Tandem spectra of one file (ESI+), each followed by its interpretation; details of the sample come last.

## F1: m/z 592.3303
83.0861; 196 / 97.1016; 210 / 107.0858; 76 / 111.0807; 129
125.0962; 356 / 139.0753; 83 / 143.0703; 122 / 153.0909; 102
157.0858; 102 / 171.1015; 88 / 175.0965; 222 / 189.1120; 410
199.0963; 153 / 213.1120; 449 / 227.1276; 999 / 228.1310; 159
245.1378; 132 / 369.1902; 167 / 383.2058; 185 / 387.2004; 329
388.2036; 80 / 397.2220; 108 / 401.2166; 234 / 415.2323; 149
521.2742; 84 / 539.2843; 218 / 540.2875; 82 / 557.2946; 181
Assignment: Tentative composition C28H50NO12+. RT 4.6 min.
Assigned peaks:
  83.0861 = C6H11+
  97.1016 = C7H13+
  107.0858 = C8H11+
  111.0807 = C7H11O+
  125.0962 = C8H13O+
  139.0753 = C8H11O2+
  143.0703 = C7H11O3+
  153.0909 = C9H13O2+
  157.0858 = C8H13O3+
  171.1015 = C9H15O3+
  175.0965 = C8H15O4+
  189.1120 = C9H17O4+
  199.0963 = C10H15O4+
  213.1120 = C11H17O4+
  227.1276 = C12H19O4+
  245.1378 = C12H21O5+
  369.1902 = C19H29O7+
  383.2058 = C20H31O7+
  387.2004 = C19H31O8+
  397.2220 = C21H33O7+
  401.2166 = C20H33O8+
  415.2323 = C21H35O8+
  521.2742 = C28H41O9+ loss of H9NO3
  539.2843 = C28H43O10+ loss of 2 H2O + NH3
  557.2946 = C28H45O11+ loss of H2O + NH3

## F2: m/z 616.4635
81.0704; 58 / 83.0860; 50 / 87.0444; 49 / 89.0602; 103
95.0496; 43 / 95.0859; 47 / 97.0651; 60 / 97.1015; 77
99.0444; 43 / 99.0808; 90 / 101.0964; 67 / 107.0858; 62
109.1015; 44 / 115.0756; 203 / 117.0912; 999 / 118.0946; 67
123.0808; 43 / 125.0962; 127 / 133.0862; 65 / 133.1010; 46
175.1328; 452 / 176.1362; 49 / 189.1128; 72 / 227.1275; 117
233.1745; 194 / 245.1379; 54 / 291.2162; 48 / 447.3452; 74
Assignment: [M+NH4]+ of C30H62O11; best candidate, uncertain: PPG (10), CC(O)COC(C)COC(C)COC(C)COC(C)COC(C)COC(C)COC(C)COC(C)COC(C)CO. RT 4.6 min.
Assigned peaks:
  81.0704 = C6H9+
  83.0860 = C6H11+
  87.0444 = C4H7O2+
  89.0602 = C4H9O2+
  95.0496 = C6H7O+
  95.0859 = C7H11+
  97.0651 = C6H9O+
  97.1015 = C7H13+
  99.0444 = C5H7O2+
  99.0808 = C6H11O+
  101.0964 = C6H13O+
  107.0858 = C8H11+
  109.1015 = C8H13+
  115.0756 = C6H11O2+
  117.0912 = C6H13O2+
  123.0808 = C8H11O+
  125.0962 = C8H13O+
  175.1328 = C9H19O3+
  189.1128 = C9H17O4+
  227.1275 = C12H19O4+
  233.1745 = C12H25O4+
  245.1379 = C12H21O5+
  291.2162 = C15H31O5+
Chance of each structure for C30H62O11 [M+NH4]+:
  PPG (10), CC(O)COC(C)COC(C)COC(C)COC(C)COC(C)COC(C)COC(C)COC(C)COC(C)CO (0.67)
  CC(O)COC(C)COC(C)COC(C)COC(C)COCC(C)OCC(C)OCC(C)OCC(C)OCC(C)O (0.07)
  other (0.26)

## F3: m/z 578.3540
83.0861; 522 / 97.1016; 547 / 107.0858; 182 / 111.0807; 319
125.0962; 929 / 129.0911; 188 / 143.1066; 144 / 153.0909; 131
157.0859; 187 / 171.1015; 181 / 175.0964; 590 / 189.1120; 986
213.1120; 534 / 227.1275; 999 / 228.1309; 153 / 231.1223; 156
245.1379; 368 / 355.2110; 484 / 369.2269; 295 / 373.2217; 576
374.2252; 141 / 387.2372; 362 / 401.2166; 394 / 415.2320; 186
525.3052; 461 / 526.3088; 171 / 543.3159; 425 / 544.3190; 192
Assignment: Tentative composition C28H52NO11+. RT 4.6 min.
Assigned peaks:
  83.0861 = C6H11+
  97.1016 = C7H13+
  107.0858 = C8H11+
  111.0807 = C7H11O+
  125.0962 = C8H13O+
  129.0911 = C7H13O2+
  143.1066 = C8H15O2+
  153.0909 = C9H13O2+
  157.0859 = C8H13O3+
  171.1015 = C9H15O3+
  175.0964 = C8H15O4+
  189.1120 = C9H17O4+
  213.1120 = C11H17O4+
  227.1275 = C12H19O4+
  231.1223 = C11H19O5+
  245.1379 = C12H21O5+
  355.2110 = C19H31O6+
  369.2269 = C20H33O6+
  373.2217 = C19H33O7+
  387.2372 = C20H35O7+
  401.2166 = C20H33O8+
  415.2320 = C21H35O8+
  525.3052 = C28H45O9+ loss of 2 H2O + NH3
  543.3159 = C28H47O10+ loss of H2O + NH3

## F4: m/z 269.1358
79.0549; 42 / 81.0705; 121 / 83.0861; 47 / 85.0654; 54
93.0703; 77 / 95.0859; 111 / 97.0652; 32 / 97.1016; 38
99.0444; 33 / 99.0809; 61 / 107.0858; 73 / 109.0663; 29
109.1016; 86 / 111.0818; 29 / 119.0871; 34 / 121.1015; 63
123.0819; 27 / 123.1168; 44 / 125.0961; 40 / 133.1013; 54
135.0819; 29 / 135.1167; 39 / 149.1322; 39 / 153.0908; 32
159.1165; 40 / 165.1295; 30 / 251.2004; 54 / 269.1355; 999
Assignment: Tentative composition C12H22NaO5+. RT 4.6 min.
Assigned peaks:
  79.0549 = C6H7+
  81.0705 = C6H9+
  83.0861 = C6H11+
  85.0654 = C5H9O+
  93.0703 = C7H9+
  95.0859 = C7H11+
  97.0652 = C6H9O+
  97.1016 = C7H13+
  99.0444 = C5H7O2+
  99.0809 = C6H11O+
  107.0858 = C8H11+
  109.1016 = C8H13+
  121.1015 = C9H13+
  123.1168 = C9H15+
  125.0961 = C8H13O+
  135.1167 = C10H15+
  149.1322 = C11H17+
  153.0908 = C9H13O2+
  269.1355 = C12H22NaO5+ precursor

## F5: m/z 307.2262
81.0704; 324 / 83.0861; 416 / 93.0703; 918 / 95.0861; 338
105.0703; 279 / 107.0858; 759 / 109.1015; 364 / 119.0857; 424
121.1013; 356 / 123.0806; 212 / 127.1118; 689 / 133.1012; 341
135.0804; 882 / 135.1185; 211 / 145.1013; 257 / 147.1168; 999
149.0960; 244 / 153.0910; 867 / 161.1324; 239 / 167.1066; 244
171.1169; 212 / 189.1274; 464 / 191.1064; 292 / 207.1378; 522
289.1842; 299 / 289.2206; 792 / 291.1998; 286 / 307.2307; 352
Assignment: Ion C19H31O3+, likely [M+H]+ of C19H30O3; structure open. RT 4.7 min.
Assigned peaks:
  81.0704 = C6H9+
  83.0861 = C6H11+
  93.0703 = C7H9+
  95.0861 = C7H11+
  105.0703 = C8H9+
  107.0858 = C8H11+
  109.1015 = C8H13+
  119.0857 = C9H11+
  121.1013 = C9H13+
  123.0806 = C8H11O+
  127.1118 = C8H15O+
  135.0804 = C9H11O+
  145.1013 = C11H13+
  147.1168 = C11H15+
  149.0960 = C10H13O+
  153.0910 = C9H13O2+
  161.1324 = C12H17+
  167.1066 = C10H15O2+
  189.1274 = C13H17O+
  191.1064 = C12H15O2+
  207.1378 = C13H19O2+

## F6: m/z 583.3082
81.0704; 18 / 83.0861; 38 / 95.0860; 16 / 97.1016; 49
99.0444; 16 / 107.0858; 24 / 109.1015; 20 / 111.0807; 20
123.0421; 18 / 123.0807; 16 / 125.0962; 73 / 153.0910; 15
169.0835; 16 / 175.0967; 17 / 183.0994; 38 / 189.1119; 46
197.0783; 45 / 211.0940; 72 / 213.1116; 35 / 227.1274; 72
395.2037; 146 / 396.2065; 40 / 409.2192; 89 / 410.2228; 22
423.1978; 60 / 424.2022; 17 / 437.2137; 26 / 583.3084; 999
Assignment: Tentative composition C28H48NaO11+. RT 4.7 min.
Assigned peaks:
  81.0704 = C6H9+
  83.0861 = C6H11+
  95.0860 = C7H11+
  97.1016 = C7H13+
  99.0444 = C5H7O2+
  107.0858 = C8H11+
  109.1015 = C8H13+
  111.0807 = C7H11O+
  123.0421 = C5H8NaO2+
  123.0807 = C8H11O+
  125.0962 = C8H13O+
  153.0910 = C9H13O2+
  169.0835 = C7H14NaO3+
  175.0967 = C8H15O4+
  183.0994 = C8H16NaO3+
  189.1119 = C9H17O4+
  197.0783 = C8H14NaO4+
  211.0940 = C9H16NaO4+
  213.1116 = C11H17O4+
  227.1274 = C12H19O4+
  395.2037 = C19H32NaO7+
  409.2192 = C20H34NaO7+
  423.1978 = C20H32NaO8+
  437.2137 = C21H34NaO8+
  583.3084 = C28H48NaO11+ precursor

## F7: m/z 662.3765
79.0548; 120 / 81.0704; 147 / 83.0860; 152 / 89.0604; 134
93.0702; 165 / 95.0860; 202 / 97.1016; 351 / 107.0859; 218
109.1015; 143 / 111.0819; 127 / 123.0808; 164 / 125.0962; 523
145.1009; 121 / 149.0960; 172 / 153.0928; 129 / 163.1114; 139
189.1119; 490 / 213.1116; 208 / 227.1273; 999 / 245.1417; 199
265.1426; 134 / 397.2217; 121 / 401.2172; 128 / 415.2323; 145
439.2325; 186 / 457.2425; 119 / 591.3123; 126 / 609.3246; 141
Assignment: Low-mass fragments fit 149.0960 C10H13O+, 145.1009 C11H13+, 125.0962 C8H13O+, 123.0808 C8H11O+, 109.1015 C8H13+, 107.0859 C8H11+, 97.1016 C7H13+, 95.0860 C7H11+, 93.0702 C7H9+, 89.0604 C4H9O2+, 83.0860 C6H11+, 81.0704 C6H9+, 79.0548 C6H7+. Formula candidates: C32H56NO13+ (score 0.10, explains 96%). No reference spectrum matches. RT 4.6 min.

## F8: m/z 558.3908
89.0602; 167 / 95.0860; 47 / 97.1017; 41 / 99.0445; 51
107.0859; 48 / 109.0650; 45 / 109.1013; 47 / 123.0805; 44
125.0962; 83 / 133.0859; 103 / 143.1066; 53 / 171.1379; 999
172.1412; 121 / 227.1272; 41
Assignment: Formula candidates: C30H57NO6P+ (score 0.52, explains 94%). Top candidate: [M+H]+ of C30H56NO6P. Under C30H57NO6P+: assigned ions: 171.1379 C10H19O2+, 143.1066 C8H15O2+, 125.0962 C8H13O+, 123.0805 C8H11O+, 109.1013 C8H13+, 109.0650 C7H9O+, 107.0859 C8H11+, 99.0445 C5H7O2+, 97.1017 C7H13+, 95.0860 C7H11+. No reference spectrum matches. RT 4.6 min.

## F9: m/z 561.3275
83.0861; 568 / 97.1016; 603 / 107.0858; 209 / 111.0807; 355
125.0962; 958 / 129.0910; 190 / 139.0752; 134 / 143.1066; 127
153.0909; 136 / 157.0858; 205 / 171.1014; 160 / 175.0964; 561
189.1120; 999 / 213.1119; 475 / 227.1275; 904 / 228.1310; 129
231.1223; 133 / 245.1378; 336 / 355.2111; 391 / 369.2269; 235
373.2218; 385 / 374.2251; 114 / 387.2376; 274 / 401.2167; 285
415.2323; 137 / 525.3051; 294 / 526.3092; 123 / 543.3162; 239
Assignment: Tentative composition C28H49O11+. RT 4.7 min.
Assigned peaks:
  83.0861 = C6H11+
  97.1016 = C7H13+
  107.0858 = C8H11+
  111.0807 = C7H11O+
  125.0962 = C8H13O+
  129.0910 = C7H13O2+
  139.0752 = C8H11O2+
  143.1066 = C8H15O2+
  153.0909 = C9H13O2+
  157.0858 = C8H13O3+
  171.1014 = C9H15O3+
  175.0964 = C8H15O4+
  189.1120 = C9H17O4+
  213.1119 = C11H17O4+
  227.1275 = C12H19O4+
  231.1223 = C11H19O5+
  245.1378 = C12H21O5+
  355.2111 = C19H31O6+
  369.2269 = C20H33O6+
  373.2218 = C19H33O7+
  387.2376 = C20H35O7+
  401.2167 = C20H33O8+
  415.2323 = C21H35O8+
  525.3051 = C28H45O9+ loss of 2 H2O
  543.3162 = C28H47O10+ loss of H2O

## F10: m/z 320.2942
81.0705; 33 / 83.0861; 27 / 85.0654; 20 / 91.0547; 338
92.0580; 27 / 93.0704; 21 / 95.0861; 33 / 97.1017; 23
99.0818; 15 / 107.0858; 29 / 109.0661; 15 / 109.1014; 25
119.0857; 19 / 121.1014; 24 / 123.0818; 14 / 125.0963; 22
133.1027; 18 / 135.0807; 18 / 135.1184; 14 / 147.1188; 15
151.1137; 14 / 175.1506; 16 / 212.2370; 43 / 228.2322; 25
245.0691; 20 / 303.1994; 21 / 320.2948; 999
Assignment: Ion C21H38NO+, likely [M]+ of C21H38NO; structure open. Likely class: Benzene and substituted derivatives. RT 4.7 min.
Assigned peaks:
  81.0705 = C6H9+
  83.0861 = C6H11+
  85.0654 = C5H9O+
  91.0547 = C7H7+
  93.0704 = C7H9+
  95.0861 = C7H11+
  97.1017 = C7H13+
  107.0858 = C8H11+
  109.1014 = C8H13+
  119.0857 = C9H11+
  121.1014 = C9H13+
  125.0963 = C8H13O+
  135.0807 = C9H11O+
  212.2370 = C14H30N+
  228.2322 = C14H30NO+ loss of C7H8
  320.2948 = C21H38NO+ precursor
Chance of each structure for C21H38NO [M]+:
  benzyl-(2-hydroxydodecyl)-dimethylazanium, CCCCCCCCCCC(O)C[N+](C)(C)Cc1ccccc1 (0.40)
  other (0.60)

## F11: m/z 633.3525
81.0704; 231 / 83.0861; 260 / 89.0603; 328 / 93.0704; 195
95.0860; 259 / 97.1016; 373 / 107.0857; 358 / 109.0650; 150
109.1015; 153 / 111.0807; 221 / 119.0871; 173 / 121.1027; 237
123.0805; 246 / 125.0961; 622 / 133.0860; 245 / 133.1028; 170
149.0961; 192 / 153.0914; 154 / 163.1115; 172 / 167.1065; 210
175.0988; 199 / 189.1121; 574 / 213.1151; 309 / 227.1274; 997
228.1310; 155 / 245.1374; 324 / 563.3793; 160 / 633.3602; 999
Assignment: Low-mass fragments fit 153.0914 C9H13O2+, 149.0961 C10H13O+, 125.0961 C8H13O+, 123.0805 C8H11O+, 111.0807 C7H11O+, 109.1015 C8H13+, 109.0650 C7H9O+, 107.0857 C8H11+, 97.1016 C7H13+, 95.0860 C7H11+, 93.0704 C7H9+, 89.0603 C4H9O2+, 83.0861 C6H11+, 81.0704 C6H9+. No formula scored well. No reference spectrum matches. RT 4.6 min.

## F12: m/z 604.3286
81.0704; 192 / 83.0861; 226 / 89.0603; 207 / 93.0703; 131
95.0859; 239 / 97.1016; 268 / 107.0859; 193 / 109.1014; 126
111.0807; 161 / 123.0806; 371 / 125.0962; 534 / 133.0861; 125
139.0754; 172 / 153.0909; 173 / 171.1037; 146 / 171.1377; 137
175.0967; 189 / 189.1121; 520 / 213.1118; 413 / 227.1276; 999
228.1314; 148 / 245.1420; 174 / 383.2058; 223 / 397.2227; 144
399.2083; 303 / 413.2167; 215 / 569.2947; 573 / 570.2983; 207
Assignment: Low-mass fragments fit 125.0962 C8H13O+, 123.0806 C8H11O+, 111.0807 C7H11O+, 109.1014 C8H13+, 107.0859 C8H11+, 97.1016 C7H13+, 95.0859 C7H11+, 93.0703 C7H9+, 89.0603 C4H9O2+, 83.0861 C6H11+, 81.0704 C6H9+. No formula scored well. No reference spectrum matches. RT 4.7 min.

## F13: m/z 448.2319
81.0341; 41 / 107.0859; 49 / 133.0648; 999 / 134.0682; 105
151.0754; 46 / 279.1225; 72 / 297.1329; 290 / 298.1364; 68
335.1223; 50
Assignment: Ion C24H34NO7+, likely [M+NH4]+ of C24H30O7; structure open. Likely class: Benzene and substituted derivatives. RT 4.7 min.
Assigned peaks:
  81.0341 = C5H5O+
  107.0859 = C8H11+
  133.0648 = C9H9O+
  151.0754 = C9H11O2+
  279.1225 = C15H19O5+
  297.1329 = C15H21O6+

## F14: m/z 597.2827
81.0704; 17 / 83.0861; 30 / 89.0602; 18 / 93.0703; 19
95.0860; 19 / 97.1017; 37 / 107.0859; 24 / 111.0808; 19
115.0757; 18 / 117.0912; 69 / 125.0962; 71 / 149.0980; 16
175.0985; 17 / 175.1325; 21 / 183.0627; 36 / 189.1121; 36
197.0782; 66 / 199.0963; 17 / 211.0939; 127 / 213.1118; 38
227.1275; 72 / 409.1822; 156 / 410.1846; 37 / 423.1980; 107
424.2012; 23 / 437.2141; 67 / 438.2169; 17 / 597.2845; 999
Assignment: Low-mass fragments fit 125.0962 C8H13O+, 117.0912 C6H13O2+, 115.0757 C6H11O2+, 111.0808 C7H11O+, 107.0859 C8H11+, 97.1017 C7H13+, 95.0860 C7H11+, 93.0703 C7H9+, 89.0602 C4H9O2+, 83.0861 C6H11+, 81.0704 C6H9+. No formula scored well. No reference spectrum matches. RT 4.6 min.

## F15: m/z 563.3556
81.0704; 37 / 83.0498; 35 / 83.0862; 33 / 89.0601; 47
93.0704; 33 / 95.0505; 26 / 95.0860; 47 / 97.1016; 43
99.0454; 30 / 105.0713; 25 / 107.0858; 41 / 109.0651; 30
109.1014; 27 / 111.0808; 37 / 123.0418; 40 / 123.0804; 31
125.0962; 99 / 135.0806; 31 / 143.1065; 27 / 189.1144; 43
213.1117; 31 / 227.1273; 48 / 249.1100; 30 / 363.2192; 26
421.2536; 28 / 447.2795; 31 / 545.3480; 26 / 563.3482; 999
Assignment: Low-mass fragments fit 143.1065 C8H15O2+, 135.0806 C9H11O+, 125.0962 C8H13O+, 123.0804 C8H11O+, 111.0808 C7H11O+, 109.1014 C8H13+, 109.0651 C7H9O+, 107.0858 C8H11+, 97.1016 C7H13+, 95.0860 C7H11+, 93.0704 C7H9+, 89.0601 C4H9O2+, 83.0862 C6H11+, 83.0498 C5H7O+, 81.0704 C6H9+. No formula scored well. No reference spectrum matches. RT 4.6 min.

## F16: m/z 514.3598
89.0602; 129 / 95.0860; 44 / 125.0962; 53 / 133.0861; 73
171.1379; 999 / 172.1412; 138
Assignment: Low-mass fragments fit 171.1379 C10H19O2+, 125.0962 C8H13O+, 89.0602 C4H9O2+. No formula scored well. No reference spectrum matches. RT 4.6 min.

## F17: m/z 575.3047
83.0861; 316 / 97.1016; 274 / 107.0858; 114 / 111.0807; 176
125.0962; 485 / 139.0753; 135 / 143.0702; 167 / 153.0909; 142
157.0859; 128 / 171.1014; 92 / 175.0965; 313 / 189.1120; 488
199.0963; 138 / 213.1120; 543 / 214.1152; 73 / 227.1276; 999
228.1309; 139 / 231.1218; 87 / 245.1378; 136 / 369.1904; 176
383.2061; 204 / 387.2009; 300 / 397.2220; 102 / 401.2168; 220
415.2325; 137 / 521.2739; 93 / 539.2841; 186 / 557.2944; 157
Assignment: Tentative composition C28H47O12+. RT 4.6 min.
Assigned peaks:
  83.0861 = C6H11+
  97.1016 = C7H13+
  107.0858 = C8H11+
  111.0807 = C7H11O+
  125.0962 = C8H13O+
  139.0753 = C8H11O2+
  143.0702 = C7H11O3+
  153.0909 = C9H13O2+
  157.0859 = C8H13O3+
  171.1014 = C9H15O3+
  175.0965 = C8H15O4+
  189.1120 = C9H17O4+
  199.0963 = C10H15O4+
  213.1120 = C11H17O4+
  227.1276 = C12H19O4+
  245.1378 = C12H21O5+
  369.1904 = C19H29O7+
  383.2061 = C20H31O7+
  387.2009 = C19H31O8+
  397.2220 = C21H33O7+
  401.2168 = C20H33O8+
  415.2325 = C21H35O8+
  521.2739 = C28H41O9+ loss of 3 H2O
  539.2841 = C28H43O10+ loss of 2 H2O
  557.2944 = C28H45O11+ loss of H2O

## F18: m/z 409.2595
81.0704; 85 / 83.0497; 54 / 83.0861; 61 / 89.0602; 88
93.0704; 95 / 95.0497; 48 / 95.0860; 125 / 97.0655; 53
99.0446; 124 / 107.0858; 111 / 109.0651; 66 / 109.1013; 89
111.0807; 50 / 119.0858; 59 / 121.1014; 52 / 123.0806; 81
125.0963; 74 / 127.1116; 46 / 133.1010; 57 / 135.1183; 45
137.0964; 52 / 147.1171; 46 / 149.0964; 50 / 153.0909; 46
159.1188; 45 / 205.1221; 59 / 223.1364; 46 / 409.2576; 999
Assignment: Tentative composition C23H37O6+. This spectrum alone may not be enough to confirm it. RT 4.6 min.
Assigned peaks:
  81.0704 = C6H9+
  83.0497 = C5H7O+
  83.0861 = C6H11+
  93.0704 = C7H9+
  95.0497 = C6H7O+
  95.0860 = C7H11+
  97.0655 = C6H9O+
  99.0446 = C5H7O2+
  107.0858 = C8H11+
  109.0651 = C7H9O+
  109.1013 = C8H13+
  111.0807 = C7H11O+
  119.0858 = C9H11+
  121.1014 = C9H13+
  123.0806 = C8H11O+
  125.0963 = C8H13O+
  127.1116 = C8H15O+
  137.0964 = C9H13O+
  147.1171 = C11H15+
  149.0964 = C10H13O+
  153.0909 = C9H13O2+
  205.1221 = C13H17O2+
  409.2576 = C23H37O6+ precursor

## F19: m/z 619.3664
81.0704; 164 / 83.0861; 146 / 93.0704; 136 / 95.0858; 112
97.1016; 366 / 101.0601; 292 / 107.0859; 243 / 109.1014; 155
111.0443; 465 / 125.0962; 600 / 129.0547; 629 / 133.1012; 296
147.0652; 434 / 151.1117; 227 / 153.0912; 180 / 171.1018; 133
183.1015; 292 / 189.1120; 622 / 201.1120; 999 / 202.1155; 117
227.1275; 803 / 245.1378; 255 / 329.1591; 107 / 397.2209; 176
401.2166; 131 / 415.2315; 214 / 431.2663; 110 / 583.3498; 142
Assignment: Tentative composition C31H55O12+. This ion alone may not settle the call. RT 4.7 min.
Assigned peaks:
  81.0704 = C6H9+
  83.0861 = C6H11+
  93.0704 = C7H9+
  95.0858 = C7H11+
  97.1016 = C7H13+
  101.0601 = C5H9O2+
  107.0859 = C8H11+
  109.1014 = C8H13+
  111.0443 = C6H7O2+
  125.0962 = C8H13O+
  129.0547 = C6H9O3+
  147.0652 = C6H11O4+
  151.1117 = C10H15O+
  153.0912 = C9H13O2+
  171.1018 = C9H15O3+
  183.1015 = C10H15O3+
  189.1120 = C9H17O4+
  201.1120 = C10H17O4+
  227.1275 = C12H19O4+
  245.1378 = C12H21O5+
  329.1591 = C16H25O7+
  397.2209 = C21H33O7+
  401.2166 = C20H33O8+
  415.2315 = C21H35O8+
  583.3498 = C31H51O10+ loss of 2 H2O

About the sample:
Sample origin: Homo sapiens
Mass spectrometer: Q Exactive
Preparation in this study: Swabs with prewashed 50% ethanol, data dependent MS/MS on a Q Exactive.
Material: skin or object surface swab
Extract: 50% ethanol swab
Study: MS Group 4 Person 4.1 through 4.4
